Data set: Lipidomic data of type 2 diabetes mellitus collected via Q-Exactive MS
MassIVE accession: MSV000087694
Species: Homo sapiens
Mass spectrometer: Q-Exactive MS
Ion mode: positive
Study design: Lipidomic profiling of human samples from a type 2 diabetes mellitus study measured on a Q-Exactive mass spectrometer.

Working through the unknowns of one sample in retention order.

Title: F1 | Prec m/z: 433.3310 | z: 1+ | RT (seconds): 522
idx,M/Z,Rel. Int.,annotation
1,57.0707,463,C4H9+
2,67.0549,42,C5H7+
3,71.0862,999,C5H11+
4,85.1017,710,C6H13+
5,89.0602,185,
6,92.0194,109,
7,133.0861,77,
8,149.0232,885,C8H5O3+
9,238.9995,90,
10,415.2530,80,
$$$$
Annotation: Likely formula C27H44O4 ([M+H]+, ion C27H45O4+). Class: Benzene and substituted derivatives.
Structure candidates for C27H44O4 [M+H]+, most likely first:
- CC(C)CCCCCCCOC(=O)c1ccccc1C(=O)OCCCCCCC(C)C (0.14)
- 2-O-decyl 1-O-nonyl benzene-1,2-dicarboxylate, CCCCCCCCCCOC(=O)c1ccccc1C(=O)OCCCCCCCCC (0.09)
- not listed (0.77)

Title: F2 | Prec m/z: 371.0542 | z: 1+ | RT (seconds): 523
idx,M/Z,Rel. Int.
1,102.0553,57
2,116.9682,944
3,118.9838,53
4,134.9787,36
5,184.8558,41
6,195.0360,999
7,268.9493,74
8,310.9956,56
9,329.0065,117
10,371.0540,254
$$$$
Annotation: Reads as metal adduct ion.

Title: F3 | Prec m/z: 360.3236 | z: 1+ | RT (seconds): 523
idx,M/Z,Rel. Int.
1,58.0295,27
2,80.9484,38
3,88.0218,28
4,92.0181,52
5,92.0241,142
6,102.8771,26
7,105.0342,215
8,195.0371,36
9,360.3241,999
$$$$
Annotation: The ion is C22H43NNaO+. Another ion of the same compound would help confirm this.

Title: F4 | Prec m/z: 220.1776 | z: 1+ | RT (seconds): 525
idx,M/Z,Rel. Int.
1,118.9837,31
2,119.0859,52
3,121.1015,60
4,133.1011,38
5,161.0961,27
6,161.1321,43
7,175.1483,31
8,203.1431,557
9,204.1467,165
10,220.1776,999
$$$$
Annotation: Not annotated.

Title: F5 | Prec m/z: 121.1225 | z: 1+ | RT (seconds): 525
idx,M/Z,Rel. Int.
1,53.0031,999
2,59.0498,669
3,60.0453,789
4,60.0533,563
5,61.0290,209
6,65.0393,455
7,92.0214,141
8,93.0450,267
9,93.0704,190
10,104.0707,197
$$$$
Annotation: No annotation.

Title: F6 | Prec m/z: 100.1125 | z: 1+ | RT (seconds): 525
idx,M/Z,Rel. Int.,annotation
1,55.0551,213,C4H7+ (loss of C2H7N)
2,57.0343,26,
3,59.0500,999,
4,60.0452,34,
5,83.0861,975,C6H11+ (loss of NH3)
6,84.0894,34,
7,100.1125,308,precursor
$$$$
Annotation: The ion is C6H14N+.

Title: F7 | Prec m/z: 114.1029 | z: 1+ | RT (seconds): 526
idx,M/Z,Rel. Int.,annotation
1,55.0187,66,
2,56.0503,77,C3H6N+ (loss of C2H6N2)
3,58.0660,175,C3H8N+ (loss of C2H4N2)
4,70.0659,61,C4H8N+ (loss of CH4N2)
5,71.0611,999,C3H7N2+ (loss of C2H5N)
6,72.0451,60,
7,79.0548,28,
8,88.9371,85,
9,96.0812,188,
10,114.1028,726,precursor
$$$$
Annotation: Likely formula C5H11N3 ([M+H]+, ion C5H12N3+).

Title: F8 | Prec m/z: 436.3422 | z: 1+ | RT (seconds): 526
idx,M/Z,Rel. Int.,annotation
1,57.0707,146,C4H9+
2,69.0707,46,C5H9+
3,71.0862,280,C5H11+
4,73.0290,61,C3H5O2+
5,89.0603,114,
6,92.0198,56,
7,98.9846,53,
8,149.0231,999,C8H5O3+
9,167.0340,146,C8H7O4+
10,279.1603,57,C16H23O4+
$$$$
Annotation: Likely formula C26H42O4 ([M+NH4]+, ion C26H46NO4+). Class: Benzene and substituted derivatives.
Structure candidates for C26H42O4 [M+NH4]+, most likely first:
- Dinonyl phthalate, CCCCCCCCCOC(=O)c1ccccc1C(=O)OCCCCCCCCC (0.11)
- Octyl decyl phthalate, CCCCCCCCCCOC(=O)c1ccccc1C(=O)OCCCCCCCC (0.05)
- 1-O-heptyl 2-O-undecyl benzene-1,2-dicarboxylate, CCCCCCCCCCCOC(=O)c1ccccc1C(=O)OCCCCCCC (0.04)
- bis(2-ethylheptyl) benzene-1,2-dicarboxylate, CCCCCC(CC)COC(=O)c1ccccc1C(=O)OCC(CC)CCCCC (0.03)
- not listed (0.77)

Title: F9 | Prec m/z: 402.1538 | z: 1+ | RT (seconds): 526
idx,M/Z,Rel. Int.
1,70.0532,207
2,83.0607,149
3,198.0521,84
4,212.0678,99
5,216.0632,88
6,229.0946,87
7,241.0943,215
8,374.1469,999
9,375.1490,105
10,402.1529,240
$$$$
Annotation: Low-mass fragments fit 83.0607 C4H7N2+.

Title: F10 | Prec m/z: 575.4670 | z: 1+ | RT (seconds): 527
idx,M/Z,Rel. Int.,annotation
1,81.0706,161,C6H9+
2,83.0861,202,C6H11+
3,97.1018,393,C7H13+
4,125.0962,353,C8H13O+
5,189.1120,233,C9H17O4+
6,292.2027,278,
7,539.4458,146,C36H59O3+ (loss of 2 H2O)
8,557.4565,398,C36H61O4+ (loss of H2O)
9,558.4630,999,
10,575.4688,497,precursor
$$$$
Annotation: Likely formula C36H62O5 ([M+H]+, ion C36H63O5+). This scan alone may not settle the call.

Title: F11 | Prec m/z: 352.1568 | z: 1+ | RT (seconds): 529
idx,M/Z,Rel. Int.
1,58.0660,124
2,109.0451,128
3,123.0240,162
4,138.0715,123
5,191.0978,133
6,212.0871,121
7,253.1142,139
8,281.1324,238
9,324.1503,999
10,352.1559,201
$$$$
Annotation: No confident match or formula.

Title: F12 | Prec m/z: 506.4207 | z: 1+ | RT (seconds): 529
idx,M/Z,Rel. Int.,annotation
1,59.0612,759,
2,60.0816,999,
3,67.0550,94,C5H7+
4,71.0862,85,C5H11+
5,85.1016,72,C6H13+
6,92.0212,82,
7,93.0703,66,C7H9+
8,95.0859,83,C7H11+
9,158.0601,71,C10H8NO+
10,178.0867,77,C10H12NO2+
$$$$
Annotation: Best ion formula, uncertain: C31H56NO4+. The call may need more than this one scan.

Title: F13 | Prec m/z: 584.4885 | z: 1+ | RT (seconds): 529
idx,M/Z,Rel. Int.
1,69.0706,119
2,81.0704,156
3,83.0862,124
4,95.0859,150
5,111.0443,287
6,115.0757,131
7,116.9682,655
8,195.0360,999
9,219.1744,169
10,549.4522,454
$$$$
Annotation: Neutral losses: H2O + NH3 to 549.4522. Low-mass fragments fit 115.0757 C6H11O2+, 111.0443 C6H7O2+, 95.0859 C7H11+, 83.0862 C6H11+, 81.0704 C6H9+, 69.0706 C5H9+.

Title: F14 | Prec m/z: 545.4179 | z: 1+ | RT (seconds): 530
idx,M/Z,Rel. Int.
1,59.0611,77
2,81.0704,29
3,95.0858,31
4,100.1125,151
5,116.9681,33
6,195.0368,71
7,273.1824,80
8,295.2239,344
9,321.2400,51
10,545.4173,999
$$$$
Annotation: Low-mass fragments fit 100.1125 C6H14N+, 95.0858 C7H11+, 81.0704 C6H9+, 59.0611 C2H7N2+.

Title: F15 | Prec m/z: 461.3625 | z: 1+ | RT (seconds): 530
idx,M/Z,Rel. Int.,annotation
1,57.0708,740,C4H9+
2,59.0612,124,
3,71.0863,838,C5H11+
4,85.1018,999,C6H13+
5,95.0858,39,
6,99.1173,141,C7H15+
7,116.9682,417,
8,149.0233,978,C8H5O3+
9,195.0361,754,
10,461.3574,201,
$$$$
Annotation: Tentatively CC(C)CCCCCCCCOC(=O)c1ccccc1C(=O)OCCCCCCCC(C)C or a related isomer (C29H48O4, [M+H]+). Class: Benzene and substituted derivatives.
Structure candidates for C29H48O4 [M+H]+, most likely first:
- CC(C)CCCCCCCCOC(=O)c1ccccc1C(=O)OCCCCCCCC(C)C (0.16)
- 1-O-decyl 2-O-undecyl benzene-1,2-dicarboxylate, CCCCCCCCCCCOC(=O)c1ccccc1C(=O)OCCCCCCCCCC (0.08)
- CC(C)CCCCCCCCCCOC(=O)c1ccccc1C(=O)OCCCCCC(C)C (0.05)
- 1-O-decyl 2-O-(9-methyldecyl) benzene-1,2-dicarboxylate, CCCCCCCCCCOC(=O)c1ccccc1C(=O)OCCCCCCCCC(C)C (0.04)
- 2-O-(8-methylnonyl) 1-O-undecyl benzene-1,2-dicarboxylate, CCCCCCCCCCCOC(=O)c1ccccc1C(=O)OCCCCCCCC(C)C (0.03)
- not listed (0.64)

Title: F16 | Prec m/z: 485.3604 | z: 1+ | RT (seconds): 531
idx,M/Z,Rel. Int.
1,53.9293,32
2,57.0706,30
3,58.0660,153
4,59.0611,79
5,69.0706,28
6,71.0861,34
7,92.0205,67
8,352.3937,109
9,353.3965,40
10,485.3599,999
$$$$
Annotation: Best ion formula, uncertain: C26H54KO5+. Another ion of the same compound would help confirm this.

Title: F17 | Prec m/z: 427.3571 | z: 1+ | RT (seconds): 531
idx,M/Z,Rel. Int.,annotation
1,57.0706,89,C4H9+
2,58.0659,137,
3,69.0706,323,C5H9+
4,83.0861,89,C6H11+
5,95.0860,89,C7H11+
6,149.0960,90,C10H13O+
7,165.0909,999,C10H13O2+
8,205.1227,124,C13H17O2+
9,352.3934,141,
10,427.3557,356,precursor
$$$$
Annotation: Tentatively CC(C)=CCCC(C)=CCCC(C)CCCC1(C)CCc2c(C)c(O)c(C)c(C)c2O1 or a related isomer (C29H46O2, [M+H]+). Class: Prenol lipids.
Structure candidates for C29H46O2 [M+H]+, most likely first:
- CC(C)=CCCC(C)=CCCC(C)CCCC1(C)CCc2c(C)c(O)c(C)c(C)c2O1 (0.30)
- not listed (0.70)

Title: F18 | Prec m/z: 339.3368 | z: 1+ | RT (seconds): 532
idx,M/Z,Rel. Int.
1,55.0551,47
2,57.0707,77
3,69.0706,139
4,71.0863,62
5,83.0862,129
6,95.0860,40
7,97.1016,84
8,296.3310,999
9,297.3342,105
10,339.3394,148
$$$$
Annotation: The ion is C21H43N2O+.

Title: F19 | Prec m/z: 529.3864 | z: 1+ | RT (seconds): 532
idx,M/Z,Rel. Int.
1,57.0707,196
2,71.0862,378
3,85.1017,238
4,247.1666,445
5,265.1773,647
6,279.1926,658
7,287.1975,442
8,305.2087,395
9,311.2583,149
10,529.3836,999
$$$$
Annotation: Low-mass fragments fit 85.1017 C6H13+, 71.0862 C5H11+.

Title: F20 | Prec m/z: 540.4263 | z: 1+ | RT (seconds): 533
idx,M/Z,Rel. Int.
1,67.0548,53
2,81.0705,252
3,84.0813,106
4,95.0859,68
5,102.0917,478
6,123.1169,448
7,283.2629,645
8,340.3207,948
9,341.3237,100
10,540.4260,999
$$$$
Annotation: Likely formula C31H57NO6 ([M+H]+, ion C31H58NO6+).

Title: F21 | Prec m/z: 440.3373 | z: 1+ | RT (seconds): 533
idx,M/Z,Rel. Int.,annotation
1,57.0708,502,C4H9+
2,71.0862,506,C5H11+
3,76.0400,383,C2H6NO2+
4,81.0705,322,C6H9+
5,85.0290,999,C4H5O2+
6,85.1018,387,C6H13+
7,95.0861,461,C7H11+
8,160.0602,307,C6H10NO4+
9,281.2832,305,
10,440.3374,921,precursor
$$$$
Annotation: Best ion formula, uncertain: C25H46NO5+.

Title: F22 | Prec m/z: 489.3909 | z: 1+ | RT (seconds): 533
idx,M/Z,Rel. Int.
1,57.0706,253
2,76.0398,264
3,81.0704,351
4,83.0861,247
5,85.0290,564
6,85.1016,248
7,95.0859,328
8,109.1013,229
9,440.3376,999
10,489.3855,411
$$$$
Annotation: Low-mass fragments fit 109.1013 C8H13+, 95.0859 C7H11+, 85.1016 C6H13+, 85.0290 C4H5O2+, 83.0861 C6H11+, 81.0704 C6H9+, 76.0398 C2H6NO2+, 57.0706 C4H9+.

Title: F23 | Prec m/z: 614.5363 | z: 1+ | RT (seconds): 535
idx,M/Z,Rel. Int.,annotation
1,69.0705,537,C5H9+
2,81.0704,525,C6H9+
3,83.0860,529,C6H11+
4,95.0861,520,C7H11+
5,97.1016,563,C7H13+
6,116.9683,339,
7,195.0359,380,
8,245.2262,403,
9,281.2460,528,
10,299.2578,999,
$$$$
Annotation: Best ion formula, uncertain: C36H72NO6+.

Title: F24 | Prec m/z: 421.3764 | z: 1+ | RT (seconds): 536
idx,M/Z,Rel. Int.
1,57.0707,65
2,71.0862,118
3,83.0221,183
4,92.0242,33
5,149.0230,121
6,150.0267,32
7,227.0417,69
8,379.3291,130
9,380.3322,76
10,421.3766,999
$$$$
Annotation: Low-mass fragments fit 92.0242 C4H2N3+, 71.0862 C5H11+.

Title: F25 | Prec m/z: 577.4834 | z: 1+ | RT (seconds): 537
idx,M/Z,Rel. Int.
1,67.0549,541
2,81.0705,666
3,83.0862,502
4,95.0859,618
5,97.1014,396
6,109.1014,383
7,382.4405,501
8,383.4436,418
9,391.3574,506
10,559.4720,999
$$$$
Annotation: Low-mass fragments fit 109.1014 C8H13+, 97.1014 C7H13+, 95.0859 C7H11+, 83.0862 C6H11+, 81.0705 C6H9+, 67.0549 C5H7+.

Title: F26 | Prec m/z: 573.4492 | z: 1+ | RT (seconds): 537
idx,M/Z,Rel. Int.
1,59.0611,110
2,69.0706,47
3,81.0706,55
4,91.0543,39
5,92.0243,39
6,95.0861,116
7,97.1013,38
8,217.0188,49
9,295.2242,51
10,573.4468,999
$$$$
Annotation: Low-mass fragments fit 97.1013 C7H13+, 95.0861 C7H11+, 92.0243 C4H2N3+, 91.0543 C7H7+, 81.0706 C6H9+, 69.0706 C5H9+. Often a marker: 91.0543 (benzyl or tropylium); isomers are possible.

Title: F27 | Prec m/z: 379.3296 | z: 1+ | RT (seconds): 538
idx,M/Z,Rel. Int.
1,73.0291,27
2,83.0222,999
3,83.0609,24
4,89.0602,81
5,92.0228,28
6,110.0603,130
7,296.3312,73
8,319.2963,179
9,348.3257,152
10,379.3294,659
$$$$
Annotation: Low-mass fragments fit 110.0603 C6H8NO+, 89.0602 C4H9O2+.

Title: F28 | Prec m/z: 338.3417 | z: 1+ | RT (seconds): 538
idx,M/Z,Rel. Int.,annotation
1,57.0707,169,C4H9+
2,69.0706,384,C5H9+
3,71.0863,172,C5H11+
4,81.0706,178,C6H9+
5,83.0861,395,C6H11+
6,95.0860,177,C7H11+
7,97.1016,309,C7H13+
8,296.3310,834,
9,321.3145,206,
10,338.3414,999,precursor
$$$$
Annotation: Likely formula C22H43NO ([M+H]+, ion C22H44NO+).

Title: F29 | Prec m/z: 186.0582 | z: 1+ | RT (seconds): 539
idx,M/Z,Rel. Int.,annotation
1,57.0705,10,C4H9+
2,84.9602,77,
3,88.0219,25,C3H6NS+ (loss of C5H6O2)
4,93.0577,41,C6H7N+•
5,106.0655,138,C7H8N+ (loss of CH4O2S)
6,126.1274,7,
7,130.1591,40,
8,168.0474,37,C8H10NOS+ (loss of H2O)
9,186.0580,999,precursor
$$$$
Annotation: Best ion formula, uncertain: C8H12NO2S+.

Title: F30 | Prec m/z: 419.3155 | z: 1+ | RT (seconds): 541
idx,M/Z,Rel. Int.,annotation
1,57.0707,274,C4H9+
2,71.0863,785,C5H11+
3,85.1017,468,C6H13+
4,92.0193,45,
5,92.0242,26,
6,94.0230,25,
7,127.1484,88,C9H19+
8,149.0232,999,C8H5O3+
9,150.0264,32,
10,171.1372,28,
$$$$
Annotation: Likely formula C26H42O4 ([M+H]+, ion C26H43O4+).
Structure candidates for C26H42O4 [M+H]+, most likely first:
- Diisononyl phthalate, CC(C)CCCCCCOC(=O)c1ccccc1C(=O)OCCCCCCC(C)C (0.30)
- Bis(3,5,5-trimethylhexyl) phthalate, CC(CCOC(=O)c1ccccc1C(=O)OCCC(C)CC(C)(C)C)CC(C)(C)C (0.05)
- bis(2,4-dimethylheptyl) benzene-1,2-dicarboxylate, CCCC(C)CC(C)COC(=O)c1ccccc1C(=O)OCC(C)CC(C)CCC (0.03)
- not listed (0.62)

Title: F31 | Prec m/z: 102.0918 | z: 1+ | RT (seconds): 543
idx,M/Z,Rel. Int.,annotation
1,53.0031,259,
2,58.0659,126,C3H8N+ (loss of C2H4O)
3,59.0500,999,C3H7O+ (loss of C2H5N)
4,60.0452,208,C2H6NO+ (loss of C3H6)
5,60.0533,77,
6,60.0817,64,C3H10N+ (loss of C2H2O)
7,61.0292,414,
8,74.0971,326,C4H12N+ (loss of CO)
9,84.0894,88,
10,102.0918,147,precursor
$$$$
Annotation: Best ion formula, uncertain: C5H12NO+.

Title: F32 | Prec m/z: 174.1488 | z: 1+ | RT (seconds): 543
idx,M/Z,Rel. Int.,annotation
1,58.0659,90,C3H8N+
2,86.0063,32,
3,88.0221,354,
4,98.0969,908,C6H12N+ (loss of C3H8O2)
5,114.9528,64,
6,130.0322,305,
7,150.9752,31,
8,156.1382,999,C9H18NO+ (loss of H2O)
9,157.1420,52,
10,174.1488,28,precursor
$$$$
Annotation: The ion is C9H20NO2+.
Structure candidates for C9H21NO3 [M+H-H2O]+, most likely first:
- Triisopropanolamine, CC(O)CN(CC(C)O)CC(C)O (0.30)
- not listed (0.70)

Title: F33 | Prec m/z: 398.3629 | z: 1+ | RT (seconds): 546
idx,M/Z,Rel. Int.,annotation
1,71.0498,227,C4H7O+
2,71.0862,189,C5H11+
3,81.0704,102,C6H9+
4,85.1018,165,C6H13+
5,92.0188,84,
6,95.0859,105,C7H11+
7,323.3307,999,
8,324.3323,88,
9,366.3372,462,C23H44NO2+ (loss of CH4O)
10,398.3627,222,precursor
$$$$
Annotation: Likely formula C24H47NO3 ([M+H]+, ion C24H48NO3+).

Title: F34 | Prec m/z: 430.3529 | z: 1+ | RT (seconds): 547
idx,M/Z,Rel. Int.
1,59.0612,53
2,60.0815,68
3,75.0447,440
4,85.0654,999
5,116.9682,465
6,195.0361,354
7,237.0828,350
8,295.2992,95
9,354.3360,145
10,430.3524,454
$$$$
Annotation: Low-mass fragments fit 85.0654 C5H9O+, 75.0447 C3H7O2+, 60.0815 C3H10N+.
